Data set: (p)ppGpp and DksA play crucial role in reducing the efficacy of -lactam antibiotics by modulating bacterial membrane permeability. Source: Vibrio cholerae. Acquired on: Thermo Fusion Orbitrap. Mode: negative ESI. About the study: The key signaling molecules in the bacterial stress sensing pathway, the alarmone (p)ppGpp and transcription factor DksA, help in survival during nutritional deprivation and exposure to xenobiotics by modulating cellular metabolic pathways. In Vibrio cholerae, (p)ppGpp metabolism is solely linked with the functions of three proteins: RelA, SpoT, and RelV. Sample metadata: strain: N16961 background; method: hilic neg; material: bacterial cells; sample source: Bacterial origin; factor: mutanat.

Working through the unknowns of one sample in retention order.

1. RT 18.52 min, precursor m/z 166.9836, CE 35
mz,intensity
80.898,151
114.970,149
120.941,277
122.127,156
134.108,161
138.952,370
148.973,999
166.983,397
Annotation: Likely inorganic or metal-containing ion. This scan alone may not settle the call.

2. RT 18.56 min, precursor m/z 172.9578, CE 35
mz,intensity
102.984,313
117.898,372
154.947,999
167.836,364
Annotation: Likely inorganic or metal-containing ion.

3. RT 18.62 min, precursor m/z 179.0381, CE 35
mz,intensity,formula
55.909,52,
59.014,999,C2H3O2-
66.034,50,
143.136,54,
Annotation: Best ion formula, uncertain: C6H11O4S-.

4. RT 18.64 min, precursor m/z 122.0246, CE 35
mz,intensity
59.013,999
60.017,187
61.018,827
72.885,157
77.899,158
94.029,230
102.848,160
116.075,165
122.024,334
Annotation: C6H4NO2-; most likely C6H5NO2 as [M-H]-. No structure assigned.

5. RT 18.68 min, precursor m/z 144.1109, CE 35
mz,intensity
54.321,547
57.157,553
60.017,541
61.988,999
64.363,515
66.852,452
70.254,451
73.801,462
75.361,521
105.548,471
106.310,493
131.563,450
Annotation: Best ion formula, uncertain: C8H15O2-. What was isolated is the M+1 isotope of that ion.

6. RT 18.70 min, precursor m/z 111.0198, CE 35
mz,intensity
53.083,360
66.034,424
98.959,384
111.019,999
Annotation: Best ion formula, uncertain: C4H3N2O2-. This scan alone may not settle the call. Some main peaks are unassigned, so the spectrum may be mixed.

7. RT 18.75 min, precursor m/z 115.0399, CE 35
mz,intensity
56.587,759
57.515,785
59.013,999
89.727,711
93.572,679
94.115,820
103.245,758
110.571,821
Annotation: Composition C5H7O3-; not identified further. This scan alone may not settle the call. Some main peaks are unassigned, so the spectrum may be mixed.

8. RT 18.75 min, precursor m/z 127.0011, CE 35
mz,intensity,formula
52.100,251,
59.013,999,C2H3O2-
59.417,235,
59.546,223,
71.004,259,
Annotation: Best ion formula, uncertain: C3H4NaO4-. This ion alone may not settle the call.

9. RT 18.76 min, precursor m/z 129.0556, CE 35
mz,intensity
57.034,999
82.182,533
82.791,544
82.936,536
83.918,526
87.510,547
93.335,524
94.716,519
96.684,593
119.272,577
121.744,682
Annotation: Composition C6H9O3-; not identified further. Some main peaks are unassigned, so the spectrum may be mixed.

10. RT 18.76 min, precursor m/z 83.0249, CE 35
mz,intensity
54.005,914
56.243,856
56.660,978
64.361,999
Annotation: Best ion formula, uncertain: C3H3N2O-. This scan alone may not settle the call. Some main peaks are unassigned, so the spectrum may be mixed.

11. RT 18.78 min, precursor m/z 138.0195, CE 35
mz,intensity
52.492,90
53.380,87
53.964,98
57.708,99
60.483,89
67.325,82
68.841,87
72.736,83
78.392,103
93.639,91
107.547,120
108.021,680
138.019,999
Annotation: Composition C6H4NO3-; not identified further. This scan alone may not settle the call.

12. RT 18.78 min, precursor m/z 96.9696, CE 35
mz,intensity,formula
55.115,65,
55.641,91,
59.535,70,
60.993,999,CHO3-
72.736,73,
72.786,76,
78.959,551,CClO2-
80.759,80,
81.871,69,
94.662,69,
Annotation: Best ion formula, uncertain: CH2ClO3-. This scan alone may not settle the call.

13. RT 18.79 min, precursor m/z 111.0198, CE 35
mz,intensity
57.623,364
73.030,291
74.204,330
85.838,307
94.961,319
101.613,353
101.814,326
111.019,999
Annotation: Best ion formula, uncertain: C4H3N2O2-. This scan alone may not settle the call. Some main peaks are unassigned, so the spectrum may be mixed.

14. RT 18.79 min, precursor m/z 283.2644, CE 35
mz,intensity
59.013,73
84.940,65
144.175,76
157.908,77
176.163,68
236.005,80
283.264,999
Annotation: Best ion formula, uncertain: C18H35O2-.

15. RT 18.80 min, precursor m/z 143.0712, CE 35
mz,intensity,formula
59.014,999,C2H3O2-
80.916,65,
Annotation: C7H11O3-; most likely C7H12O3 as [M-H]-. No structure assigned. The spectrum may be mixed.

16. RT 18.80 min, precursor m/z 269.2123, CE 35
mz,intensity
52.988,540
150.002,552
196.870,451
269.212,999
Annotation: Best ion formula, uncertain: C16H29O3-. Some main peaks are unassigned, so the spectrum may be mixed.

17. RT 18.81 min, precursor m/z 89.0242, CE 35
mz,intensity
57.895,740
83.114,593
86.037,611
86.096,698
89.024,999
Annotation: Composition C3H5O3-; not identified further. May be an in-source fragment. Some main peaks are unassigned, so the spectrum may be mixed.

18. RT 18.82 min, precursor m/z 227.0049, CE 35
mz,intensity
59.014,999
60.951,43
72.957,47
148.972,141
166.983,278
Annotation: Losses from the precursor: C2H4O2 to 166.983. Ranked ion formulas (unconfirmed): C6H11O5S2- (score 0.18, explains 66%). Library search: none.

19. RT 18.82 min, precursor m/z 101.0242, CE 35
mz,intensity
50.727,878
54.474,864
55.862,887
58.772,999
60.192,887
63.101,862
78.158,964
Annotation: Composition C4H5O3-; not identified further. This scan alone may not settle the call. Some main peaks are unassigned, so the spectrum may be mixed.
